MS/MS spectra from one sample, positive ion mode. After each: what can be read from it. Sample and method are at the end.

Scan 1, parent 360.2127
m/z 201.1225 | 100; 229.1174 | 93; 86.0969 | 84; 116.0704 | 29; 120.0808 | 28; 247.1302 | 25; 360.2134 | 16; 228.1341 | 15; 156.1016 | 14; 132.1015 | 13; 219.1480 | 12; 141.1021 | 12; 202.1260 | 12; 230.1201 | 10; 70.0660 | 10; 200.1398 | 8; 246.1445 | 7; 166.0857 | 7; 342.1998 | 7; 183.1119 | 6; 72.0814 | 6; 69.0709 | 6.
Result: Tentatively Leu-Asp-Ile, CCC(C)C(NC(=O)C(CC(=O)O)NC(=O)C(N)CC(C)C)C(=O)O or a related isomer (C16H29N3O6, [M+H]+). Confidence 0.51. Retention 5.0 min.
Ranked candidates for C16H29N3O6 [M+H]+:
  Ile-Asp-Ile, CCC(C)C(N)C(=O)NC(CC(=O)O)C(=O)NC(C(=O)O)C(C)CC 0.13
  Leu-Asp-Ile, CCC(C)C(NC(=O)C(CC(=O)O)NC(=O)C(N)CC(C)C)C(=O)O 0.08
  Ile-Asp-Leu, CCC(C)C(N)C(=O)NC(CC(=O)O)C(=O)NC(CC(C)C)C(=O)O 0.06
  Leu-Asp-Leu, CC(C)CC(N)C(=O)NC(CC(=O)O)C(=O)NC(CC(C)C)C(=O)O 0.06
  none of these 0.67
Assigned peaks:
  70.0660 C4H8N+
  72.0814 C4H10N+
  86.0969 C5H12N+
  116.0704 C5H10NO2+
  132.1015 C6H14NO2+
  141.1021 C7H13N2O+
  156.1016 C8H14NO2+
  166.0857 C9H12NO2+
  183.1119 C9H15N2O2+
  200.1398 C9H18N3O2+
  201.1225 C9H17N2O3+
  219.1480 C13H19N2O+
  228.1341 C10H18N3O3+
  229.1174 C10H17N2O4+
  246.1445 C10H20N3O4+
  360.2134 precursor

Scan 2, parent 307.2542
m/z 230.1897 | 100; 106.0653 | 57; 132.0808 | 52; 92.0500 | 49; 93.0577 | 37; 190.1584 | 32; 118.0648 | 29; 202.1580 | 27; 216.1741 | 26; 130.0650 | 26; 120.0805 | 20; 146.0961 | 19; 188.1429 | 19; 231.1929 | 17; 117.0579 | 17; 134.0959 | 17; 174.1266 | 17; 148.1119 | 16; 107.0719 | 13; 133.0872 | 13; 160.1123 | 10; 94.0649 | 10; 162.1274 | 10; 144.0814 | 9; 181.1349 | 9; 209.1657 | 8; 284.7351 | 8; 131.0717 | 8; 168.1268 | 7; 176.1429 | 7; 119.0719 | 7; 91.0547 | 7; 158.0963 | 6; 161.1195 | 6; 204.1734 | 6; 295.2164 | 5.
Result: Small ions: 106.0653 C7H8N+, 94.0649 C6H8N+, 91.0547 C7H7+. Retention 7.0 min.

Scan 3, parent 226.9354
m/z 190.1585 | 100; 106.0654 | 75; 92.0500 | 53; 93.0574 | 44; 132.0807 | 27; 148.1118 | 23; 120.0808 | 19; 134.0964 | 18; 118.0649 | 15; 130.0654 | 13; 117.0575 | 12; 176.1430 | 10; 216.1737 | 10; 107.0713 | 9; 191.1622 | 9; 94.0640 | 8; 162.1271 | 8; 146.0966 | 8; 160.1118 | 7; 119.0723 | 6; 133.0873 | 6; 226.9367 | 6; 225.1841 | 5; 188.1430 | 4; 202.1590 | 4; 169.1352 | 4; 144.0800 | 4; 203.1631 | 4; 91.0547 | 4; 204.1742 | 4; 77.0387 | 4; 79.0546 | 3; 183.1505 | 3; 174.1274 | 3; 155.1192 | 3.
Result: Unassigned. Retention 6.9 min.

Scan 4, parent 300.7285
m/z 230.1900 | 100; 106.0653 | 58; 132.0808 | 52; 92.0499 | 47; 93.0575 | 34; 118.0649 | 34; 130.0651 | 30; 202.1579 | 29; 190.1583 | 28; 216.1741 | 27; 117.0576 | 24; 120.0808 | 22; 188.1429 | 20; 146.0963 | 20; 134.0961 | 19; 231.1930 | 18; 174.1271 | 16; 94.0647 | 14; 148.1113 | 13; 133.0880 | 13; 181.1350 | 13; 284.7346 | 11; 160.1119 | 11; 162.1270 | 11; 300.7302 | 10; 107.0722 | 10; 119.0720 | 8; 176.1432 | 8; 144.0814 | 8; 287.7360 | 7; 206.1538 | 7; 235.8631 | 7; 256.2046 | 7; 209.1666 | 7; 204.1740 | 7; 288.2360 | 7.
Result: Small ions: 94.0647 C6H8N+, 92.0499 C6H6N+. Retention 7.0 min.

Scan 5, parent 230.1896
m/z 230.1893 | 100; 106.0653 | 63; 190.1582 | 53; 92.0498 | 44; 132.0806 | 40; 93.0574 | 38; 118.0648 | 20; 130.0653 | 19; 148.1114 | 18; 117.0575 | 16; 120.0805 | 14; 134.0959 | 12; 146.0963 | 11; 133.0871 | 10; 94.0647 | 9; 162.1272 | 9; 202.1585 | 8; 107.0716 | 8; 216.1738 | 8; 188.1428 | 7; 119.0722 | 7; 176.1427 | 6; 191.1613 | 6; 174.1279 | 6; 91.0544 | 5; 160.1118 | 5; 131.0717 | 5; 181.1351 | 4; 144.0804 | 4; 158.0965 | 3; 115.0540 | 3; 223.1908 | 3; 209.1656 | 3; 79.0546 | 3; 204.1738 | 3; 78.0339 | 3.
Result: Ion C16H24N+, likely [M+H]+ of C16H23N; structure open. Confidence 0.77. Retention 6.9 min.
Assigned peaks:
  78.0339 C5H4N+
  79.0546 C6H7+
  91.0544 C7H7+
  92.0498 C6H6N+
  93.0574 C6H7N+•
  94.0647 C6H8N+
  106.0653 C7H8N+
  115.0540 C9H7+
  117.0575 C8H7N+•
  118.0648 C8H8N+
  119.0722 C8H9N+•
  130.0653 C9H8N+

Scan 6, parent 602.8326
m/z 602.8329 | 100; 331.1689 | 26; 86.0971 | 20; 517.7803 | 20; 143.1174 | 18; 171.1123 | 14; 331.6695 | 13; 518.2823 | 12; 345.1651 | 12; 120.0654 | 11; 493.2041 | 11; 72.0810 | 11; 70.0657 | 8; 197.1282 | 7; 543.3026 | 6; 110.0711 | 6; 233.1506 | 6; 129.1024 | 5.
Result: Small ions: 171.1123 C8H15N2O2+, 143.1174 C7H15N2O+, 129.1024 C6H13N2O+, 110.0711 C5H8N3+, 72.0810 C4H10N+. Possible markers: 110.0711 (histidine immonium). Retention 5.2 min.

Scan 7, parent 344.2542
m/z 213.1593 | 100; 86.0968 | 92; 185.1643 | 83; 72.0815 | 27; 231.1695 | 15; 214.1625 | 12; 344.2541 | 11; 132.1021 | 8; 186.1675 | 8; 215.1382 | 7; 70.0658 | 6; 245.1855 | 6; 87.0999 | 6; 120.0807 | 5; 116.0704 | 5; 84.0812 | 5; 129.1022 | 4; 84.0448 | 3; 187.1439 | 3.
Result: Tentatively Val-Leu-Ile, CCC(C)C(NC(=O)C(CC(C)C)NC(=O)C(N)C(C)C)C(=O)O or a related isomer (C17H33N3O4, [M+H]+). Confidence 0.52. Retention 5.2 min.
Ranked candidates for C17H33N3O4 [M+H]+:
  Val-Ile-Ile, CCC(C)C(NC(=O)C(NC(=O)C(N)C(C)C)C(C)CC)C(=O)O 0.06
  Val-Ile-Leu, CCC(C)C(NC(=O)C(N)C(C)C)C(=O)NC(CC(C)C)C(=O)O 0.04
  Val-Leu-Ile, CCC(C)C(NC(=O)C(CC(C)C)NC(=O)C(N)C(C)C)C(=O)O 0.03
  none of these 0.87
Assigned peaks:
  70.0658 C4H8N+
  72.0815 C4H10N+
  84.0812 C5H10N+
  86.0968 C5H12N+
  116.0704 C5H10NO2+
  132.1021 C6H14NO2+
  185.1643 C10H21N2O+
  213.1593 C11H21N2O2+
  215.1382 C10H19N2O3+
  231.1695 C11H23N2O3+
  245.1855 C12H25N2O3+ loss of C5H9NO
  344.2541 precursor

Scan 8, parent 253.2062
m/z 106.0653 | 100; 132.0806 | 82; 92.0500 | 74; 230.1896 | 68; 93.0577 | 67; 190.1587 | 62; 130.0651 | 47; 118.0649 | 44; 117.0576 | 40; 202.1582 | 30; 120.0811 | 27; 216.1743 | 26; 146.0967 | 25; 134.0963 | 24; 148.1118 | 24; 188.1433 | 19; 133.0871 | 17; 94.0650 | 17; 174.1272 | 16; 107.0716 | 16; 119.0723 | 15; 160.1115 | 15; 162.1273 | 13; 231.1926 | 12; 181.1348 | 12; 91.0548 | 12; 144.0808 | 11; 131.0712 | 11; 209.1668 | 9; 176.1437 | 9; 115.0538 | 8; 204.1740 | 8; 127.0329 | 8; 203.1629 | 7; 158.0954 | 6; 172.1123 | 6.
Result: Not annotated. Retention 7.0 min.

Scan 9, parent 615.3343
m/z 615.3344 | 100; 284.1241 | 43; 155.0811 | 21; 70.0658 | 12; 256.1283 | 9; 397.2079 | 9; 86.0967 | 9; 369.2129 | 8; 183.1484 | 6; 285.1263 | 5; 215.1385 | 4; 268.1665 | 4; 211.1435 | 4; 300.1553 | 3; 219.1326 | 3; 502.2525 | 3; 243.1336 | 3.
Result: Small ions: 155.0811 C7H11N2O2+, 86.0967 C5H12N+. Possible markers: 86.0967 (leucine or isoleucine immonium). Ranked ion formulas (unconfirmed): C27H47N6O10+ (92% of fragment height). Retention 4.8 min.

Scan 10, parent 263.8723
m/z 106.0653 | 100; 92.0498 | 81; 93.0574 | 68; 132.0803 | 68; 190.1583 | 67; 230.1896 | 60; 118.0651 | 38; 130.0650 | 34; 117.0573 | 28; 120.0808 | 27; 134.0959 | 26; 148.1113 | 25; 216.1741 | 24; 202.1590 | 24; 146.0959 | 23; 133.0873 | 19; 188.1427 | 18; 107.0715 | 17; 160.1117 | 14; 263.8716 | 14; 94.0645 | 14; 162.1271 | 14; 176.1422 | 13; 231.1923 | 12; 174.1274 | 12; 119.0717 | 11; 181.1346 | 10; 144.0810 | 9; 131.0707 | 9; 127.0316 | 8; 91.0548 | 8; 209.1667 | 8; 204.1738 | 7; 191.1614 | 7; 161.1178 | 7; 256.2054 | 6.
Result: No annotation. Retention 7.0 min.

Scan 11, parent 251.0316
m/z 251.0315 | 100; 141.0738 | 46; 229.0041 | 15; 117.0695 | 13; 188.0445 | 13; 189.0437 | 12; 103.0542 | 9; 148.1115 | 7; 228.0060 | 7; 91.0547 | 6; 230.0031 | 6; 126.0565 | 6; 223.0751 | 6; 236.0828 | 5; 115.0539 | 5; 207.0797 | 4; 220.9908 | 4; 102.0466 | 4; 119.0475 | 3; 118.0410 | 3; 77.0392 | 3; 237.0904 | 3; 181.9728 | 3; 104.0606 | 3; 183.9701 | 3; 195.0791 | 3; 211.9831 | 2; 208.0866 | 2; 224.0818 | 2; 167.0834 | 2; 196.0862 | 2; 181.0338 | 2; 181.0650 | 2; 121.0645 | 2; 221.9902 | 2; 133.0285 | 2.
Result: Small ions: 115.0539 C9H7+, 91.0547 C7H7+. Retention 5.9 min.

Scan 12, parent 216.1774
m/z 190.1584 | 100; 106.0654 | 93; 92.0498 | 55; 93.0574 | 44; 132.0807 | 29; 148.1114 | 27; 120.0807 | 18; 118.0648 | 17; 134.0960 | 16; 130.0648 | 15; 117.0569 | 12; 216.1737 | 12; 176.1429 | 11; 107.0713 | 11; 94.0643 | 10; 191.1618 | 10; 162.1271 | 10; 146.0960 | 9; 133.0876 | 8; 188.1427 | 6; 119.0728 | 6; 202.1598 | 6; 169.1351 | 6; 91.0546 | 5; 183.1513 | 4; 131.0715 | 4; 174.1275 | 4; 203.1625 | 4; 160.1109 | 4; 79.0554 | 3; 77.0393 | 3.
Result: Ion C15H22N+, likely [M+H]+ of C15H21N; structure open. Confidence 0.76. Retention 6.9 min.
Assigned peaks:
  91.0546 C7H7+
  92.0498 C6H6N+
  93.0574 C6H7N+•
  94.0643 C6H8N+
  106.0654 C7H8N+
  117.0569 C8H7N+•
  118.0648 C8H8N+ loss of C7H14
  130.0648 C9H8N+ loss of C6H14

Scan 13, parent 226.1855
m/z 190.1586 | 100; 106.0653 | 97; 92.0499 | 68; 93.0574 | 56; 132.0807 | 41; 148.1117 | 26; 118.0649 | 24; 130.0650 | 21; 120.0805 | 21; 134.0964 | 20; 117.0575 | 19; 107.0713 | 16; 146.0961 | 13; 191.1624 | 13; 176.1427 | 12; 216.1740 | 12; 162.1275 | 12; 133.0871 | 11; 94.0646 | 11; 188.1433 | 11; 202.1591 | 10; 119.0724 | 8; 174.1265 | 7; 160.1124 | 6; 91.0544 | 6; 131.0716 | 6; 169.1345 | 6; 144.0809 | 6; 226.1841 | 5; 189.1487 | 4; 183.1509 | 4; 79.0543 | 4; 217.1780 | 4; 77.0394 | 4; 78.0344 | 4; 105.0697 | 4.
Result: Unknown. Retention 6.9 min.

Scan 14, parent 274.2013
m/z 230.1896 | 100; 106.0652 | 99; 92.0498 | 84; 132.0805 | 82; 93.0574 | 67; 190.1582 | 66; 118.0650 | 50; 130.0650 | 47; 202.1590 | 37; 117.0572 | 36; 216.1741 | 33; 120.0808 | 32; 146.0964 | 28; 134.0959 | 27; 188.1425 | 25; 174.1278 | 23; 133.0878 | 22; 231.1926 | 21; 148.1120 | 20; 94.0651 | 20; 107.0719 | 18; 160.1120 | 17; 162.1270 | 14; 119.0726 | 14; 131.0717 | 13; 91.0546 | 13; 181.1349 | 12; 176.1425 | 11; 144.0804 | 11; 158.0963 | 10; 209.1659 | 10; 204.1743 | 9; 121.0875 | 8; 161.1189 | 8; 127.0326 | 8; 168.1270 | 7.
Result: No confident match or formula. Retention 7.0 min.

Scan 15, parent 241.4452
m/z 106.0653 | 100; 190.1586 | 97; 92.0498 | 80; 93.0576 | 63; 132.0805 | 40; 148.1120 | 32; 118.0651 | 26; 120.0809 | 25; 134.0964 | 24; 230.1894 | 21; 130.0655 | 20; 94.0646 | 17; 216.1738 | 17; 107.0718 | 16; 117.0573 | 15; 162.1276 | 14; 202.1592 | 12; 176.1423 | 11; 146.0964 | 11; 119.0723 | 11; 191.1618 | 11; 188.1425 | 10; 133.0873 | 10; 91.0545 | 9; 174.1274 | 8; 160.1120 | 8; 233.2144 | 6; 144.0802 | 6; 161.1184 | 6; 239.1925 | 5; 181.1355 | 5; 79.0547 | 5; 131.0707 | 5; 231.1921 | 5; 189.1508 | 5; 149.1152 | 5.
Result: Unknown. Retention 6.9 min.

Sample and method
Organism: Lamellodysidea (sponge)
Preparation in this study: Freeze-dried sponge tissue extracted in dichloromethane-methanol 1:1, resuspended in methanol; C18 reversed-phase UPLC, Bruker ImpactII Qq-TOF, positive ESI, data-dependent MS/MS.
Run details: setting: Solomon Islands; method: C18 reversed phase, positive ESI, Bruker ImpactII Qq-TOF; material: frozen sponge tissue; extract: dichloromethane-methanol (1:1)
Study: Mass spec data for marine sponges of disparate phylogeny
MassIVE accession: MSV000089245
